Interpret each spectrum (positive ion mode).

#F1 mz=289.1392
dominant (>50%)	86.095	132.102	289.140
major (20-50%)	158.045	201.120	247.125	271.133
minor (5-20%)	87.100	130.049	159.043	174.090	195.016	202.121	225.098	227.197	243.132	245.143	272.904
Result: Ion C12H21N2O6+, likely [M+H]+ of C12H20N2O6; structure open. RT = 2.0 min

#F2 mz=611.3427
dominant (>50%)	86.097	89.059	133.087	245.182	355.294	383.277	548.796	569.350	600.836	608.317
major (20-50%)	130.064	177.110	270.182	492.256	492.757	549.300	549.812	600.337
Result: Low-mass fragments fit 130.064 C9H8N+, 89.059 C4H9O2+, 86.097 C5H12N+. RT = 2.4 min

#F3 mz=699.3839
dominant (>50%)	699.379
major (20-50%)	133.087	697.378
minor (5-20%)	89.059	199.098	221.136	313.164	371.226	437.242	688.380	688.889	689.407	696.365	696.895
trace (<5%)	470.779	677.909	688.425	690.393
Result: Low-mass fragments fit 89.059 C4H9O2+. RT = 2.4 min

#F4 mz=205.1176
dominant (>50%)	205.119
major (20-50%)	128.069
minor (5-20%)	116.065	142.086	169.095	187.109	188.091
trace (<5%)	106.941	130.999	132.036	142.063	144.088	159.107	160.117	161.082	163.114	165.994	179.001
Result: Best ion formula, uncertain: C8H17N2O4+. This spectrum alone may not be enough to confirm it. RT = 2.4 min.
Annotated peaks: 128.069: C6H10NO2+ (C2H7NO2 lost); 142.086: C7H12NO2+ (CH5NO2 lost); 188.091: C8H14NO4+ (NH3 lost); 205.119: C8H17N2O4+ (precursor)
Structure candidates for C8H16N2O4 [M+H]+, most likely first: 5-amino-2-(2-carboxyethylamino)pentanoic acid, NCCCC(NCCC(=O)O)C(=O)O: 0.31; 2-amino-5-(2-carboxyethylamino)pentanoic acid, NC(CCCNCCC(=O)O)C(=O)O: 0.07; NCCCNC(CCC(=O)O)C(=O)O: 0.05; other: 0.57

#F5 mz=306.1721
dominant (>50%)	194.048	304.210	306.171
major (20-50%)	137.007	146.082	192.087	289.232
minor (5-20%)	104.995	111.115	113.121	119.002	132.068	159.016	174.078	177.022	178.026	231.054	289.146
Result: Neutral losses: NH3 to 289.146. Low-mass fragments fit 111.115 C8H15+. RT = 2.8 min

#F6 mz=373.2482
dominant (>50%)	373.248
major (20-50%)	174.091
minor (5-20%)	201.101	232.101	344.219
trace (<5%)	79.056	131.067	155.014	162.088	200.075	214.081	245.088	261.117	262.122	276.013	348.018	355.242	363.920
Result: Ion C22H33N2O3+, likely [M+H]+ of C22H32N2O3; structure open. RT = 3.0 min

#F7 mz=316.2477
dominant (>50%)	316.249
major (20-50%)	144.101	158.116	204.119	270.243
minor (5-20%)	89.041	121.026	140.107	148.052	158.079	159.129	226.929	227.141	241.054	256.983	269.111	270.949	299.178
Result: Best ion formula, uncertain: C17H34NO4+. RT = 3.0 min

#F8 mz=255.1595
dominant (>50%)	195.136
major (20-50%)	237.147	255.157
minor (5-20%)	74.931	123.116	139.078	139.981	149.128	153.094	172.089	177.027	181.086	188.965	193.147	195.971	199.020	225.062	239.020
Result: Best ion formula, uncertain: C14H23O4+. RT = 3.1 min.
Annotated peaks: 123.116: C9H15+; 172.089: C12H12O+•; 181.086: C10H13O3+ (C4H10O lost); 195.136: C12H19O2+ (C2H4O2 lost); 237.147: C14H21O3+ (H2O lost); 255.157: C14H23O4+ (precursor)

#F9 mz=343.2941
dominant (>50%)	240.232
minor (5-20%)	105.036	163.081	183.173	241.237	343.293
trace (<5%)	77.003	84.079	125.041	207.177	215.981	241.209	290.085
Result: Composition C19H39N2O3+; not identified further. A better scan would help confirm this. RT = 3.1 min.
Annotated peaks: 183.173: C12H23O+; 240.232: C15H30NO+; 343.293: C19H39N2O3+ (precursor)

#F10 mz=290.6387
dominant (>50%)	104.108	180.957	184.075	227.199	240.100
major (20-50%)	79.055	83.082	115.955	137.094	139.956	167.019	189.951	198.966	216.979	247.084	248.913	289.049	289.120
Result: Low-mass fragments fit 79.055 C6H7+. RT = 3.8 min

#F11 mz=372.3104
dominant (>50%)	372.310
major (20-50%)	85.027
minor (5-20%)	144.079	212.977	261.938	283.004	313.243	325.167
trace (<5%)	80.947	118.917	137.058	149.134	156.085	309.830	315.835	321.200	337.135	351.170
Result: Best ion formula, uncertain: C21H42NO4+. RT = 4.0 min

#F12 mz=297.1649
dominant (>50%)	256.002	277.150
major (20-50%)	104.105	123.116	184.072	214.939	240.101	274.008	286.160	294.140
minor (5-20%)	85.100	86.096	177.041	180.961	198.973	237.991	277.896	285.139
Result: Low-mass fragments fit 123.116 C9H15+, 86.096 C5H12N+, 85.100 C6H13+. RT = 4.4 min

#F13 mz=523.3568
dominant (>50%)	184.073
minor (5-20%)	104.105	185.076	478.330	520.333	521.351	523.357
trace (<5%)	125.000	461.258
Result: Composition C26H53NO7P+; not identified further. What was isolated is the M+1 isotope of that ion. RT = 4.6 min

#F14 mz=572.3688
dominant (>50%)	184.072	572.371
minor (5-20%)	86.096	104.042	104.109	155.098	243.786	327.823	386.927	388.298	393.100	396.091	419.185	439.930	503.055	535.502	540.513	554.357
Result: Best ion formula, uncertain: C30H55NO7P+. RT = 4.9 min.
Annotated peaks: 86.096: C5H12N+; 184.072: C5H15NO4P+; 554.357: C30H53NO6P+ (H2O lost); 572.371: C30H55NO7P+ (precursor)

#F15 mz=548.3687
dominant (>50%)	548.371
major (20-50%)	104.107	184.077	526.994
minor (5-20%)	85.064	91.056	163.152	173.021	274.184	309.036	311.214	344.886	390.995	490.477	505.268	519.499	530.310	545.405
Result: Best ion formula, uncertain: C28H55NO7P+. RT = 5.0 min

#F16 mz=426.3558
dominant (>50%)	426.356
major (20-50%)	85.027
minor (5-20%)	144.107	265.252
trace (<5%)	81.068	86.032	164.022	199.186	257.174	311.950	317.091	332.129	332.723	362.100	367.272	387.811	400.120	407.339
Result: Composition C25H48NO4+; not identified further. A better scan would help confirm this. RT = 5.1 min

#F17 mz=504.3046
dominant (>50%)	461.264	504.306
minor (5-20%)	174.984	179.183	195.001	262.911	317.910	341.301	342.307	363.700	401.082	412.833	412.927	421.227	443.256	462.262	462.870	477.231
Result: Tentatively the lipid LPE 18:0 (C23H48NO7P, [M+Na]+). A better scan would help confirm this. RT = 5.3 min.
Annotated peaks: 461.264: C21H43NaO7P+ (C2H5N lost); 504.306: C23H48NNaO7P+ (precursor)

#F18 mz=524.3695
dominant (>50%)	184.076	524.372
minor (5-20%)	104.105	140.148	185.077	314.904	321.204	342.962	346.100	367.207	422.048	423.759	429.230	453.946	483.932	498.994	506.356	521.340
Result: Composition C26H55NO7P+; not identified further. RT = 5.9 min

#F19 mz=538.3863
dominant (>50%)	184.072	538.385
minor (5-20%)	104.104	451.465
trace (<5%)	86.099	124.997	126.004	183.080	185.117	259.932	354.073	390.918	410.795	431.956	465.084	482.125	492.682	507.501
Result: Ion C27H57NO7P+, likely [M+H]+ of C27H56NO7P; structure open. Likely class: Glycerophospholipids. RT = 6.0 min.
Annotated peaks: 183.080: C13H11O+; 184.072: C5H15NO4P+; 185.117: C10H17O3+; 538.385: C27H57NO7P+ (precursor)

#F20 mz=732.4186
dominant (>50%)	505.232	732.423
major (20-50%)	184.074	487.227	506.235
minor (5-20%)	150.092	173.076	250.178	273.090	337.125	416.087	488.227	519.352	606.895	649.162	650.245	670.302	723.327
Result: Tentatively the lipid PS O-32:6 (C38H64NO9P, [M+Na]+). This ion alone may not settle the call. RT = 6.7 min.
Annotated peaks: 150.092: C9H12NO+; 273.090: C19H13O2+; 732.423: C38H64NNaO9P+ (precursor)

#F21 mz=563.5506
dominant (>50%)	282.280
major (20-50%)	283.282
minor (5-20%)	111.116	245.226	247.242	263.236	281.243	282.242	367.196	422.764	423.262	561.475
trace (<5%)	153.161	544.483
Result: Best ion formula, uncertain: C36H71N2O2+. RT = 7.1 min.
Annotated peaks: 111.116: C8H15+; 245.226: C18H29+; 247.242: C18H31+; 263.236: C18H31O+; 282.242: C17H32NO2+; 282.280: C18H36NO+

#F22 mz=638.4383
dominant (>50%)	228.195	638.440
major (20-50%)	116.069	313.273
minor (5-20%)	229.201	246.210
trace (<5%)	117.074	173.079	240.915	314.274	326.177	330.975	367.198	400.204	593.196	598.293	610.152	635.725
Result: Best ion formula, uncertain: C32H65NO9P+. RT = 7.3 min.
Annotated peaks: 116.069: C5H10NO2+; 173.079: C8H13O4+; 228.195: C13H26NO2+; 313.273: C19H37O3+; 638.440: C32H65NO9P+ (precursor)

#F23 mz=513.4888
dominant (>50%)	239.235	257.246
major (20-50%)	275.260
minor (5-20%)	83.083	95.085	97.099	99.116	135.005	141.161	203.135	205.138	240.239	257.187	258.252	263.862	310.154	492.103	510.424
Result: Best ion formula, uncertain: C32H65O4+. RT = 7.7 min.
Annotated peaks: 95.085: C7H11+; 99.116: C7H15+; 239.235: C16H31O+; 257.246: C16H33O2+

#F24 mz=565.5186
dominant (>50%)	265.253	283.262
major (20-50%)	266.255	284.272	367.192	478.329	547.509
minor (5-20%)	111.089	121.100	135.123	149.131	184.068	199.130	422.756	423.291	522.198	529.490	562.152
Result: Composition C36H69O4+; not identified further. RT = 8.0 min

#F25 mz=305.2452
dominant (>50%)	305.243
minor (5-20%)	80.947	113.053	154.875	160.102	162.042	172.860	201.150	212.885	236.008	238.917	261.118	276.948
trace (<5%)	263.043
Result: Composition C18H34NaO2+; not identified further. This ion alone may not settle the call. RT = 8.0 min

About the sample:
Source: Mus musculus
Mass spectrometer: maXis
Sample metadata: health: autism spectrum disorder model
Dataset: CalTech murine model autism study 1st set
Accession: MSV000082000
